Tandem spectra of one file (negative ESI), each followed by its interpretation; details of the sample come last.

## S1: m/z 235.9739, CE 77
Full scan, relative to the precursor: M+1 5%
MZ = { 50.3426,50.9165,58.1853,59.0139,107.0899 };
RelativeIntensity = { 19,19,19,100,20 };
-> Likely inorganic or metal-containing ion. A better scan would help confirm this. Estimated probability 0.78. Eluted at 624 s.

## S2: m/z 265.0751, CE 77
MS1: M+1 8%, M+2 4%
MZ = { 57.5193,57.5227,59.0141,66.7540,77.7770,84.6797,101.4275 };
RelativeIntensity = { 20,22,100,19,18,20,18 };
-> Tentative composition C10H17O6S-. A better scan would help confirm this. Much of the strong signal is not assigned to this ion. Eluted at 623 s.

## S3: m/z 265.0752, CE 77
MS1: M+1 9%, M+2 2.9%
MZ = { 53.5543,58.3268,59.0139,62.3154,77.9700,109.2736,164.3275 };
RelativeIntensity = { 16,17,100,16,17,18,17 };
assignment = ["","","C2H3O2-","","","",""]
-> Tentative composition C10H17O6S-. A better scan would help confirm this. Estimated probability 0.89. Eluted at 626 s.

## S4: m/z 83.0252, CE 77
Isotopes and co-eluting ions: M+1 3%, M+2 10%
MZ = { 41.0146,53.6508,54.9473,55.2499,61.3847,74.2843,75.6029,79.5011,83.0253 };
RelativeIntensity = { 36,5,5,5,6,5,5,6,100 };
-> The ion is C3H3N2O-. A better scan would help confirm this. Eluted at 622 s.

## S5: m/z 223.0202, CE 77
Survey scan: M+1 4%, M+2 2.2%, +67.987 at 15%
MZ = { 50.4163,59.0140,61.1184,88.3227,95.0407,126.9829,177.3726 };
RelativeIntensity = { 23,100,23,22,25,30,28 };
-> Reads as salt cluster ion (C6H9O6Na2-). A better scan would help confirm this. Estimated probability 0.95. Eluted at 621 s.

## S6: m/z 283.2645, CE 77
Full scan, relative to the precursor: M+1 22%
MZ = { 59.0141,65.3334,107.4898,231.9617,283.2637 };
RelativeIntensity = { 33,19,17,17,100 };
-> The ion is C18H35O2-. A better scan would help confirm this. Eluted at 625 s.

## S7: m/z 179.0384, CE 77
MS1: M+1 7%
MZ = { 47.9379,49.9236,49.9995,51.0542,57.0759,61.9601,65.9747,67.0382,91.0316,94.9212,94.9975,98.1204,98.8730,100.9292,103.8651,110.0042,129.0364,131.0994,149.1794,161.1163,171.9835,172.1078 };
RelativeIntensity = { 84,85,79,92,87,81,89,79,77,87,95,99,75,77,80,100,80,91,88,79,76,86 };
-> Tentative composition C6H11O4S-. A better scan would help confirm this. Much of the strong signal is not assigned to this ion. Eluted at 624 s.

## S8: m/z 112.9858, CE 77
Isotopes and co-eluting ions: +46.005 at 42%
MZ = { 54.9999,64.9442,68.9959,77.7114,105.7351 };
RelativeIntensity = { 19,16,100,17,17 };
assignment = ["","","CF3-","",""]
-> [M-H]- of C2HF3O2; best candidate, uncertain: Trifluoroacetic acid, O=C(O)C(F)(F)F. Estimated probability 0.52. Eluted at 623 s.
Ranked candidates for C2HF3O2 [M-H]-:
Trifluoroacetic acid, O=C(O)C(F)(F)F: 52%
2,2-difluoro-2-hydroxyacetyl fluoride, O=C(F)C(O)(F)F: 11%
3,3,4-trifluorodioxetane, FC1OOC1(F)F: 5%
not listed: 32%

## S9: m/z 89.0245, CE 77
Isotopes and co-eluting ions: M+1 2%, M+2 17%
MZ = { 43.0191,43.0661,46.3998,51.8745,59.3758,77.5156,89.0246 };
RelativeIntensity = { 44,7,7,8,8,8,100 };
assignment = ["C2H3O-","","","","","","precursor"]
-> The ion is C3H5O3-. A better scan would help confirm this. Estimated probability 0.93. Eluted at 624 s.

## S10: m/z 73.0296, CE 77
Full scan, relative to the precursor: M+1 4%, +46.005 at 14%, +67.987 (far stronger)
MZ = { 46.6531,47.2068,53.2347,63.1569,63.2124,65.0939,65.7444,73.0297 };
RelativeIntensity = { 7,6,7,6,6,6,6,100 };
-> The ion is C3H5O2-. A better scan would help confirm this. Eluted at 621 s.

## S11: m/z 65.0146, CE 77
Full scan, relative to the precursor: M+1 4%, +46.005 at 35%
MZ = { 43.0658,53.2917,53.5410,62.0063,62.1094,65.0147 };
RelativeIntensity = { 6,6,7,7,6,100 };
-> Tentative composition C3HN2-. A better scan would help confirm this. Eluted at 623 s.

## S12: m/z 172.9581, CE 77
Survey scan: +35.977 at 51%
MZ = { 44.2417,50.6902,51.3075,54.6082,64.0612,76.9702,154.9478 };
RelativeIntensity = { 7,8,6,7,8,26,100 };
assignment = ["","","","","","CHO2S-","C2H3O4S2-"]
-> The ion is C2H5O5S2-. A better scan would help confirm this. Estimated probability 0.92. Eluted at 625 s.

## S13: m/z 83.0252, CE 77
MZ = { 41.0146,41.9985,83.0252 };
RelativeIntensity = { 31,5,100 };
assignment = ["","CNO-","precursor"]
-> C3H3N2O-; most likely C3H4N2O as [M-H]-. No structure assigned. Estimated probability 0.98. Eluted at 626 s.
Ranked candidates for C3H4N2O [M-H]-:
N-cyanoacetamide, CC(=O)NC#N: 35%
not listed: 65%

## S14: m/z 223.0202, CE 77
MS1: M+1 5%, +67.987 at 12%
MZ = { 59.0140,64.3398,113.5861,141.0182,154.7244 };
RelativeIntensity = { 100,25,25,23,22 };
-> Reads as salt cluster ion (C6H9O6Na2-). Estimated probability 0.97. Eluted at 625 s.

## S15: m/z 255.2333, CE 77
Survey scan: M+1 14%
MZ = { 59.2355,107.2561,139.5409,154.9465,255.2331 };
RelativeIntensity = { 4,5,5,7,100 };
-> The ion is C16H31O2-. A better scan would help confirm this. Eluted at 622 s.

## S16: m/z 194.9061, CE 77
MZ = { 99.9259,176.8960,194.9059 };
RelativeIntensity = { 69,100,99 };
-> Likely inorganic or metal-containing ion. Estimated probability 0.80. Eluted at 621 s.

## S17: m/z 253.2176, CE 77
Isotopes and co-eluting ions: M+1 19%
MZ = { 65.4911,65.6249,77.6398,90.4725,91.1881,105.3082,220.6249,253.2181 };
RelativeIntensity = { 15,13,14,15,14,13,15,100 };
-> The ion is C16H29O2-. A better scan would help confirm this. Eluted at 626 s.

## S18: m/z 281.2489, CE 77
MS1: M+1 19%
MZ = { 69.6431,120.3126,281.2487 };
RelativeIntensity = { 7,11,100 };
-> The ion is C18H33O2-. A better scan would help confirm this. Eluted at 621 s.

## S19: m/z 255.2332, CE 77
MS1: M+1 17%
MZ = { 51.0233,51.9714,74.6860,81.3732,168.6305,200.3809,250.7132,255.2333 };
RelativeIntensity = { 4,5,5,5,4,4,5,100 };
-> The ion is C16H31O2-. A better scan would help confirm this. Eluted at 625 s.

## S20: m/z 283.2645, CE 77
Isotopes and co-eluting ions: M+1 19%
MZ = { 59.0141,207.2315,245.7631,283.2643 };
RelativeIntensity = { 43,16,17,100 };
assignment = ["C2H3O2-","","","precursor"]
-> C18H35O2-; most likely C18H36O2 as [M-H]-. No structure assigned. Estimated probability 0.78. Eluted at 622 s.
Ranked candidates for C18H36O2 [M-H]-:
Palmityl acetate, CCCCCCCCCCCCCCCCOC(C)=O: 28%
not listed: 72%

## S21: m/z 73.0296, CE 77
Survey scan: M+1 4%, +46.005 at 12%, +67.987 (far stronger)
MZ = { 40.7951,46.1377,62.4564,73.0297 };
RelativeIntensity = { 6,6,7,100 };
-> Tentative composition C3H5O2-. A better scan would help confirm this. Eluted at 625 s.

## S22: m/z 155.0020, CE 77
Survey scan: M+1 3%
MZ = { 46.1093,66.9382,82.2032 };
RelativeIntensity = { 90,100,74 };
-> Tentative composition C3H7O5S-. A better scan would help confirm this. Eluted at 623 s.

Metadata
Organism: Escherichia coli
Instrument: Thermo Orbitrap Exploris 240
Material: bacterial cell pellet
Time: 2 h
Strain: clinical isolate
Dose: 4x MIC
Study: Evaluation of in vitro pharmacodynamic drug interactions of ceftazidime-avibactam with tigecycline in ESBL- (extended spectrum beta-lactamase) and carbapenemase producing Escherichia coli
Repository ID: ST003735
